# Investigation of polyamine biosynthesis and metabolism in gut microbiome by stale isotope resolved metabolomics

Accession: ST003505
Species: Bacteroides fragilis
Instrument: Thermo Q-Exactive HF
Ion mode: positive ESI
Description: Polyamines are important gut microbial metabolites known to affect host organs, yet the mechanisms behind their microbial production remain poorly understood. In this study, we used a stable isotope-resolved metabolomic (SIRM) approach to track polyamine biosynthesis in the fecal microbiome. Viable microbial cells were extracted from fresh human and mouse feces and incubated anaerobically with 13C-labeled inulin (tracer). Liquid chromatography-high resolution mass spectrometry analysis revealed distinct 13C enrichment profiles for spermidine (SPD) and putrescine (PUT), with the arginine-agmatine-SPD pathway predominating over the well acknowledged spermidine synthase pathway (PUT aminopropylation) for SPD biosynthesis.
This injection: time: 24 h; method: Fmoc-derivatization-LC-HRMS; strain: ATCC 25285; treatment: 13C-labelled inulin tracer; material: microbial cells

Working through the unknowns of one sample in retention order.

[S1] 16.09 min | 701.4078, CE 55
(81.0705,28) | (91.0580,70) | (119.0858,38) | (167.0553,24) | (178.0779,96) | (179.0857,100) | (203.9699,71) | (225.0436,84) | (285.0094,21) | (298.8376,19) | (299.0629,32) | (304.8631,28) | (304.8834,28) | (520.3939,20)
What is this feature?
Low-mass fragments fit 119.0858 C9H11+, 81.0705 C6H9+.

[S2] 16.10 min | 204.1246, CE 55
(72.9379,37) | (90.9482,27) | (95.0609,41) "C5H7N2+ (loss of C5H7N3)" | (110.0716,36) "C5H8N3+ (loss of C5H6N2)" | (113.9641,100) | (120.0560,27) "C6H6N3+ (loss of C4H8N2)" | (122.0715,28) "C6H8N3+ (loss of C4H6N2)" | (131.9744,53) | (134.0715,34) "C7H8N3+ (loss of C3H6N2)" | (135.0667,38) "C6H7N4+ (loss of C4H7N)" | (136.0870,34) "C7H10N3+ (loss of C3H4N2)" | (149.0236,85) | (163.0978,42) "C8H11N4+ (loss of C2H3N)" | (204.1243,27) "C10H14N5+ precursor"
What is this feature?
Composition C10H14N5+; not identified further. Another ion of the same compound would help confirm this. (p = 0.97)

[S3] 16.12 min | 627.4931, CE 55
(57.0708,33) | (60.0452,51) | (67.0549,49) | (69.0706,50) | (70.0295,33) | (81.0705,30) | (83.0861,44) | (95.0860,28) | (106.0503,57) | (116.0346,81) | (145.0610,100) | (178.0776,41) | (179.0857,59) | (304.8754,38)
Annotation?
Low-mass fragments fit 145.0610 C5H9N2O3+, 116.0346 C4H6NO3+, 106.0503 C3H8NO3+, 95.0860 C7H11+, 83.0861 C6H11+, 81.0705 C6H9+, 70.0295 C3H4NO+, 69.0706 C5H9+, 67.0549 C5H7+, 60.0452 C2H6NO+.

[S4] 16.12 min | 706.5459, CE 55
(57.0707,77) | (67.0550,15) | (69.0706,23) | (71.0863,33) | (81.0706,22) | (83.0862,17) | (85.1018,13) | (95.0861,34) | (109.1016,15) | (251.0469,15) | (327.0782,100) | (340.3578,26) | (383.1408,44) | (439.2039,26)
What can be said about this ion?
Low-mass fragments fit 109.1016 C8H13+, 95.0861 C7H11+, 85.1018 C6H13+, 83.0862 C6H11+, 81.0706 C6H9+, 71.0863 C5H11+, 69.0706 C5H9+, 67.0550 C5H7+.

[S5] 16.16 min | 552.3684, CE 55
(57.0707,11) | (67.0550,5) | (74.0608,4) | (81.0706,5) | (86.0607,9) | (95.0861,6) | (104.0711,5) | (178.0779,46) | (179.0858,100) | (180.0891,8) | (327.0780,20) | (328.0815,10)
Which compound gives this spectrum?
Low-mass fragments fit 95.0861 C7H11+, 86.0607 C4H8NO+, 81.0706 C6H9+.

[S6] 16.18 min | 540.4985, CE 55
(55.0551,37) "C4H7+" | (57.0707,30) "C4H9+" | (67.0550,25) "C5H7+" | (69.0706,50) "C5H9+" | (71.0863,19) "C5H11+" | (81.0706,36) "C6H9+" | (83.0862,36) "C6H11+" | (86.0607,92) "C4H8NO+" | (95.0860,33) "C7H11+" | (178.0779,50) | (179.0858,100) | (240.2686,42) | (256.2635,32) | (268.2637,97)
Annotation?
Composition C33H66NO4+; not identified further. (p = 0.98)

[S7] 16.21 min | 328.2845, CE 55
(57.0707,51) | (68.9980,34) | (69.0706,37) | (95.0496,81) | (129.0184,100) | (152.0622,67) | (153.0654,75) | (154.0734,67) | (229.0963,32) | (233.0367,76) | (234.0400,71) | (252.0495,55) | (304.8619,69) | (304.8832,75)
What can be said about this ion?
Best ion formula, uncertain: C19H38NO3+. Some main peaks are unassigned, so the spectrum may be mixed.

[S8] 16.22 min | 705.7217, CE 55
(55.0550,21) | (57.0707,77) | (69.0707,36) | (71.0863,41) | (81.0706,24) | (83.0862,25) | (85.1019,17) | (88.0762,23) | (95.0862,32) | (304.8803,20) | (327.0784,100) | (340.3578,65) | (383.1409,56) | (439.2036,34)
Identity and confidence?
Low-mass fragments fit 95.0862 C7H11+, 88.0762 C4H10NO+, 85.1019 C6H13+, 83.0862 C6H11+, 81.0706 C6H9+, 71.0863 C5H11+, 69.0707 C5H9+, 55.0550 C4H7+.
